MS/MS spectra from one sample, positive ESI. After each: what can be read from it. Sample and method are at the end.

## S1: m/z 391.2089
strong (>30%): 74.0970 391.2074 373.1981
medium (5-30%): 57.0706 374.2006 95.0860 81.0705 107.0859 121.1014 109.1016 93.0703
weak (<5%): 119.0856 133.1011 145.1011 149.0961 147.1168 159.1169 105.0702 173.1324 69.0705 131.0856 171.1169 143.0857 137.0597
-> Likely formula C20H32O6 ([M+Na]+, ion C20H32NaO6+). Much of the strong signal is not assigned to this ion. It comes off at 7.1 min.

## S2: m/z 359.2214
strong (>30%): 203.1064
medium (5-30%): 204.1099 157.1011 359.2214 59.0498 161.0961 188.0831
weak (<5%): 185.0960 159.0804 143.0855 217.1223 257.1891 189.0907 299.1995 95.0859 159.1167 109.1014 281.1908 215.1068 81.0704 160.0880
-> Likely formula C22H30O4 ([M+H]+, ion C22H31O4+). Confidence 0.84. It comes off at 7.6 min.
Peak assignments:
  59.0498: C3H7O+
  143.0855: C11H11+
  159.0804: C11H11O+
  161.0961: C11H13O+
  185.0960: C13H13O+
  189.0907: C12H13O2+
  203.1064: C13H15O2+
  217.1223: C14H17O2+
  359.2214: C22H31O4+ (precursor)

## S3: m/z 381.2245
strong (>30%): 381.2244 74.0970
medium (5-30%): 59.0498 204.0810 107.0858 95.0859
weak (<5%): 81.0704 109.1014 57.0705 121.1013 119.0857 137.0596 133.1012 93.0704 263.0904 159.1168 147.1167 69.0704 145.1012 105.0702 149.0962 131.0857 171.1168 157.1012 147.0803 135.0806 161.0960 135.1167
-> Likely formula C19H34O6 ([M+Na]+, ion C19H34NaO6+). Another ion of the same compound would help confirm this. Confidence 0.71. It comes off at 7.3 min.
Peak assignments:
  57.0705: C4H9+
  59.0498: C3H7O+
  69.0704: C5H9+
  81.0704: C6H9+
  93.0704: C7H9+
  95.0859: C7H11+
  105.0702: C8H9+
  107.0858: C8H11+
  109.1014: C8H13+
  119.0857: C9H11+
  135.0806: C9H11O+
  137.0596: C8H9O2+
  161.0960: C11H13O+
  381.2244: C19H34NaO6+ (precursor)

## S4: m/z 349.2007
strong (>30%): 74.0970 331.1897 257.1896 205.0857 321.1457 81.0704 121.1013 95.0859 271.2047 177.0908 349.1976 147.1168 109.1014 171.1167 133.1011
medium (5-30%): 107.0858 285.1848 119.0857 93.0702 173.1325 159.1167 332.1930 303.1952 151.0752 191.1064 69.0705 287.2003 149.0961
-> Likely formula C20H28O5 ([M+H]+, ion C20H29O5+). Confidence 0.92. It comes off at 7.5 min.
Candidates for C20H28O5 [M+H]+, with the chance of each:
  Gibberellin A53, C=C1CC23CC1(O)CCC2C1(C)CCCC(C)(C(=O)O)C1C3C(=O)O (9%)
  Gibberellin A14, C=C1CC23CC1CCC2C1(C)CCC(O)C(C)(C(=O)O)C1C3C(=O)O (6%)
  Sordaricin B, CC(C)C1=CC2CC3(C(=O)O)C4CCC(C)C4CC2(CO)C13C(=O)O (4%)
  none of these (81%)
Peak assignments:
  69.0705: C5H9+
  81.0704: C6H9+
  93.0702: C7H9+
  95.0859: C7H11+
  107.0858: C8H11+
  109.1014: C8H13+
  119.0857: C9H11+
  151.0752: C9H11O2+
  177.0908: C11H13O2+
  191.1064: C12H15O2+
  205.0857: C12H13O3+
  257.1896: C18H25O+ (C2H4O4 lost)
  285.1848: C19H25O2+ (CH2O2 + H2O lost)
  287.2003: C19H27O2+ (CH2O3 lost)
  303.1952: C19H27O3+ (CH2O2 lost)
  331.1897: C20H27O4+ (H2O lost)
  349.1976: C20H29O5+ (precursor)

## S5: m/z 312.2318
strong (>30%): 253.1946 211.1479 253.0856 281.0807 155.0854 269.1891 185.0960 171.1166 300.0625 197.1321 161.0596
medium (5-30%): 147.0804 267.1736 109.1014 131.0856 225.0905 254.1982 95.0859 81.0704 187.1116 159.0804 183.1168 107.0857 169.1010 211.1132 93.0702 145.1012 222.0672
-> Composition C21H30NO+; not identified further. A better scan would help confirm this. Confidence 0.92. It comes off at 7.2 min.
Peak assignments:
  81.0704: C6H9+
  93.0702: C7H9+
  95.0859: C7H11+
  107.0857: C8H11+
  109.1014: C8H13+
  155.0854: C12H11+
  159.0804: C11H11O+
  169.1010: C13H13+
  183.1168: C14H15+
  185.0960: C13H13O+
  187.1116: C13H15O+
  197.1321: C15H17+
  211.1479: C16H19+
  253.1946: C19H25+ (C2H5NO lost)

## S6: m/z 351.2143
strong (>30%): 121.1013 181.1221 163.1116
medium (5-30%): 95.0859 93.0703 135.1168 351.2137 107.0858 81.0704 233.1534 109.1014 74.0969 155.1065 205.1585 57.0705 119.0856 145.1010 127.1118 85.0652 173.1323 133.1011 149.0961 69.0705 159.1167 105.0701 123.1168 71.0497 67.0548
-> By mass alone: 155.1065 C9H15O2+, 127.1118 C8H15O+, 123.1168 C9H15+, 119.0856 C9H11+, 109.1014 C8H13+, 107.0858 C8H11+, 105.0701 C8H9+, 95.0859 C7H11+, 93.0703 C7H9+, 85.0652 C5H9O+, 81.0704 C6H9+, 74.0969 C4H12N+, 71.0497 C4H7O+. It comes off at 7.3 min.

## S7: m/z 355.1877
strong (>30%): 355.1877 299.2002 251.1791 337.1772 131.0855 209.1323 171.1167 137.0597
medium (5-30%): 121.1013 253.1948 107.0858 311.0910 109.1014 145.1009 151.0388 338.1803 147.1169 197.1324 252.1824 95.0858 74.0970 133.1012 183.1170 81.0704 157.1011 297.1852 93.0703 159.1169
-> Ion formula probably C20H28NaO4+. Confidence 0.61. It comes off at 7.4 min.
Peak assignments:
  81.0704: C6H9+
  93.0703: C7H9+
  95.0858: C7H11+
  107.0858: C8H11+
  109.1014: C8H13+
  137.0597: C8H9O2+
  151.0388: C8H7O3+
  183.1170: C14H15+
  197.1324: C15H17+
  209.1323: C16H17+
  251.1791: C19H23+
  253.1948: C19H25+
  297.1852: C20H25O2+ (H3NaO2 lost)
  337.1772: C20H26NaO3+ (H2O lost)
  355.1877: C20H28NaO4+ (precursor)

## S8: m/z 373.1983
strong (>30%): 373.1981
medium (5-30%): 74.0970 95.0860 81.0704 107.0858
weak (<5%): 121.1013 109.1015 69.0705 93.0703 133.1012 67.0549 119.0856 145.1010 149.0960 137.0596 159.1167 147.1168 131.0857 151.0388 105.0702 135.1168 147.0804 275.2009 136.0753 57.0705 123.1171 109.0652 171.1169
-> Likely formula C20H30O5 ([M+Na]+, ion C20H30NaO5+). Confidence 0.94. It comes off at 7.2 min.
Peak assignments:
  57.0705: C4H9+
  67.0549: C5H7+
  69.0705: C5H9+
  81.0704: C6H9+
  93.0703: C7H9+
  95.0860: C7H11+
  105.0702: C8H9+
  107.0858: C8H11+
  109.0652: C7H9O+
  109.1015: C8H13+
  119.0856: C9H11+
  123.1171: C9H15+
  137.0596: C8H9O2+
  151.0388: C8H7O3+
  275.2009: C18H27O2+ (C2H3NaO3 lost)
  373.1981: C20H30NaO5+ (precursor)

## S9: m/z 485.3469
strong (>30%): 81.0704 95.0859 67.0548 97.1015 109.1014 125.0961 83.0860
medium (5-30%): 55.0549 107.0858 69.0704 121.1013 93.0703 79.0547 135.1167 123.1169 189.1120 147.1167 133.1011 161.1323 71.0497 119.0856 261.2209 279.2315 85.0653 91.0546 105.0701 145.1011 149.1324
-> By mass alone: 161.1323 C12H17+, 149.1324 C11H17+, 125.0961 C8H13O+, 123.1169 C9H15+, 119.0856 C9H11+, 109.1014 C8H13+, 107.0858 C8H11+, 105.0701 C8H9+, 97.1015 C7H13+, 95.0859 C7H11+, 93.0703 C7H9+, 91.0546 C7H7+, 85.0653 C5H9O+, 83.0860 C6H11+, 81.0704 C6H9+, 79.0547 C6H7+. It comes off at 7.5 min.

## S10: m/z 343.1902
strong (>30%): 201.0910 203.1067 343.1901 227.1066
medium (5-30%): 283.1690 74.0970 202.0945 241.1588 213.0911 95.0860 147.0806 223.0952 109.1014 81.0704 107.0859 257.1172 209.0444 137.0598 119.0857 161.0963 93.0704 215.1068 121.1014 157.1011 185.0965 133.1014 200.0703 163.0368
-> Likely formula C21H26O4 ([M+H]+, ion C21H27O4+). Confidence 0.84. It comes off at 7.4 min.
Peak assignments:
  81.0704: C6H9+
  93.0704: C7H9+
  95.0860: C7H11+
  107.0859: C8H11+
  109.1014: C8H13+
  119.0857: C9H11+
  137.0598: C8H9O2+
  161.0963: C11H13O+
  185.0965: C13H13O+
  201.0910: C13H13O2+
  203.1067: C13H15O2+
  213.0911: C14H13O2+
  215.1068: C14H15O2+
  227.1066: C15H15O2+
  241.1588: C17H21O+
  257.1172: C16H17O3+ (C5H10O lost)
  283.1690: C19H23O2+ (C2H4O2 lost)
  343.1901: C21H27O4+ (precursor)

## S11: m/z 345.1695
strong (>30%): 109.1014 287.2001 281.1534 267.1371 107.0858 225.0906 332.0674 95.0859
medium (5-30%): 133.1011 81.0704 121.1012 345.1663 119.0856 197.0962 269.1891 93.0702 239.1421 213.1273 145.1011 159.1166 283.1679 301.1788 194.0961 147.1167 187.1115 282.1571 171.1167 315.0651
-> Likely formula C20H24O5 ([M+H]+, ion C20H25O5+). Confidence 0.83. It comes off at 7.2 min.
Peak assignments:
  81.0704: C6H9+
  93.0702: C7H9+
  95.0859: C7H11+
  107.0858: C8H11+
  109.1014: C8H13+
  119.0856: C9H11+
  187.1115: C13H15O+
  197.0962: C14H13O+
  213.1273: C15H17O+
  225.0906: C15H13O2+
  281.1534: C19H21O2+ (CH2O2 + H2O lost)
  345.1663: C20H25O5+ (precursor)

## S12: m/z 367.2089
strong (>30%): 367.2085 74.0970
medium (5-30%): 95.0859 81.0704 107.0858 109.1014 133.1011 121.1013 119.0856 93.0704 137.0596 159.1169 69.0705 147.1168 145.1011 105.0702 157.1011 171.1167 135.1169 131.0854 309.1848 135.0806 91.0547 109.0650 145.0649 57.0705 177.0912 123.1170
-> Likely formula C18H32O6 ([M+Na]+, ion C18H32NaO6+). Another ion of the same compound would help confirm this. Confidence 0.85. It comes off at 7.6 min.
Peak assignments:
  57.0705: C4H9+
  69.0705: C5H9+
  81.0704: C6H9+
  91.0547: C7H7+
  93.0704: C7H9+
  95.0859: C7H11+
  105.0702: C8H9+
  107.0858: C8H11+
  109.0650: C7H9O+
  109.1014: C8H13+
  119.0856: C9H11+
  123.1170: C9H15+
  135.0806: C9H11O+
  137.0596: C8H9O2+
  145.0649: C10H9O+
  177.0912: C11H13O2+
  367.2085: C18H32NaO6+ (precursor)

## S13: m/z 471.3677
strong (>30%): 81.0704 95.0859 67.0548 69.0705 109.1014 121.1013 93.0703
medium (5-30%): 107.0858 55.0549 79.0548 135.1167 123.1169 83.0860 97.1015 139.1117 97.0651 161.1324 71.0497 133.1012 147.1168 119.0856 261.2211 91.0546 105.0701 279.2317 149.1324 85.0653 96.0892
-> Likely formula C27H50O6 ([M+H]+, ion C27H51O6+). Confidence 0.76. It comes off at 7.6 min.
Peak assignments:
  55.0549: C4H7+
  67.0548: C5H7+
  69.0705: C5H9+
  71.0497: C4H7O+
  79.0548: C6H7+
  81.0704: C6H9+
  83.0860: C6H11+
  85.0653: C5H9O+
  91.0546: C7H7+
  93.0703: C7H9+
  95.0859: C7H11+
  97.0651: C6H9O+
  97.1015: C7H13+
  105.0701: C8H9+
  107.0858: C8H11+
  109.1014: C8H13+
  119.0856: C9H11+
  123.1169: C9H15+
  139.1117: C9H15O+
  149.1324: C11H17+
  161.1324: C12H17+
  279.2317: C18H31O2+

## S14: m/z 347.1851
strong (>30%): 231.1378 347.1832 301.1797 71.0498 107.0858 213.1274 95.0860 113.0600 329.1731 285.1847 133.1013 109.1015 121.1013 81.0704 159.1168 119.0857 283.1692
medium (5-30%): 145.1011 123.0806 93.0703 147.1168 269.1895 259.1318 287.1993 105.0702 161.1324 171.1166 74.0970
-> Precursor loses CH2O2 to 301.1797, CH2O2 + H2O to 283.1692. By mass alone: 161.1324 C12H17+, 123.0806 C8H11O+, 119.0857 C9H11+, 113.0600 C6H9O2+, 109.1015 C8H13+, 107.0858 C8H11+, 105.0702 C8H9+, 95.0860 C7H11+, 93.0703 C7H9+, 81.0704 C6H9+. It comes off at 7.4 min.

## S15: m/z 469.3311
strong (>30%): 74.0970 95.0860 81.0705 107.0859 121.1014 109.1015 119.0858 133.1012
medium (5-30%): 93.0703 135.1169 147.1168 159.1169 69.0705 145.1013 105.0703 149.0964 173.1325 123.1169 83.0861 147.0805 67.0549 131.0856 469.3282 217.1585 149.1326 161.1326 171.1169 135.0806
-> Composition C30H45O4+; not identified further. Class: Prenol lipids. Confidence 1.00. It comes off at 7.4 min.
Peak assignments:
  67.0549: C5H7+
  69.0705: C5H9+
  81.0705: C6H9+
  83.0861: C6H11+
  93.0703: C7H9+
  95.0860: C7H11+
  105.0703: C8H9+
  107.0859: C8H11+
  109.1015: C8H13+
  119.0858: C9H11+
  123.1169: C9H15+
  135.0806: C9H11O+
  149.1326: C11H17+
  161.1326: C12H17+
  217.1585: C15H21O+
  469.3282: C30H45O4+ (precursor)

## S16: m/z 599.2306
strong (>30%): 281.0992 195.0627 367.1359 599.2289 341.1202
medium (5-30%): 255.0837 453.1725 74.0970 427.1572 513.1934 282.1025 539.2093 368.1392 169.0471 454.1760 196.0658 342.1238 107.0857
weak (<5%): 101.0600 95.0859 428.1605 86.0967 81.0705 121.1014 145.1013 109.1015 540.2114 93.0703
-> Precursor loses C2H4O2 to 539.2093, C6H10O4 to 453.1725. By mass alone: 107.0857 C8H11+. It comes off at 7.5 min.

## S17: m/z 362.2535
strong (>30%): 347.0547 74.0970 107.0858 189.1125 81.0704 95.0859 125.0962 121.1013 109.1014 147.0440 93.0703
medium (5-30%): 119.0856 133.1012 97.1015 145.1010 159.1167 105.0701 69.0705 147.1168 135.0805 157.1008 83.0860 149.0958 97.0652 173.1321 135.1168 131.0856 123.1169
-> Ion formula probably C18H36NO6+. Another ion of the same compound would help confirm this. Confidence 0.82. It comes off at 7.6 min.
Peak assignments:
  69.0705: C5H9+
  81.0704: C6H9+
  83.0860: C6H11+
  93.0703: C7H9+
  95.0859: C7H11+
  97.0652: C6H9O+
  97.1015: C7H13+
  105.0701: C8H9+
  107.0858: C8H11+
  109.1014: C8H13+
  119.0856: C9H11+
  123.1169: C9H15+
  125.0962: C8H13O+
  135.0805: C9H11O+
  147.0440: C9H7O2+
  189.1125: C9H17O4+

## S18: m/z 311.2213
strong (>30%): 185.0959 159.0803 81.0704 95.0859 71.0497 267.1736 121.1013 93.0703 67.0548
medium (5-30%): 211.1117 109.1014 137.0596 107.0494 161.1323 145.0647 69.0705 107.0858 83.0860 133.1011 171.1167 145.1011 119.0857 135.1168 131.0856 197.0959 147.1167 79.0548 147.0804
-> Ion formula probably C18H31O4+. Confidence 0.77. It comes off at 7.7 min.
Peak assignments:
  67.0548: C5H7+
  69.0705: C5H9+
  71.0497: C4H7O+
  79.0548: C6H7+
  81.0704: C6H9+
  83.0860: C6H11+
  93.0703: C7H9+
  95.0859: C7H11+
  107.0494: C7H7O+
  107.0858: C8H11+
  109.1014: C8H13+
  119.0857: C9H11+
  137.0596: C8H9O2+
  145.0647: C10H9O+
  159.0803: C11H11O+
  161.1323: C12H17+

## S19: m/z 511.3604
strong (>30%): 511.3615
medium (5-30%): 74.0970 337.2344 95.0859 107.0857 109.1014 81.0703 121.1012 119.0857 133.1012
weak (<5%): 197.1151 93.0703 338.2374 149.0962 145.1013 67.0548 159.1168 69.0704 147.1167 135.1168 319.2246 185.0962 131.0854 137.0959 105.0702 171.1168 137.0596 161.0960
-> By mass alone: 137.0959 C9H13O+, 119.0857 C9H11+, 109.1014 C8H13+, 107.0857 C8H11+, 105.0702 C8H9+, 95.0859 C7H11+, 93.0703 C7H9+, 81.0703 C6H9+. It comes off at 7.6 min.

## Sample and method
Source given for the study: environmental samples
Acquired on: Q Exactive HF
Study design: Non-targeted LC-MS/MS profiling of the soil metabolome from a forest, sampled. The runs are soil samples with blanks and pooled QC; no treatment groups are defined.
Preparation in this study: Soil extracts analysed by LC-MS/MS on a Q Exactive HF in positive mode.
This injection: material: forest soil; method: positive mode LC-MS/MS, Q Exactive HF; setting: forest
Dataset: Tuebingen Forest Soil Meta-Metabolome
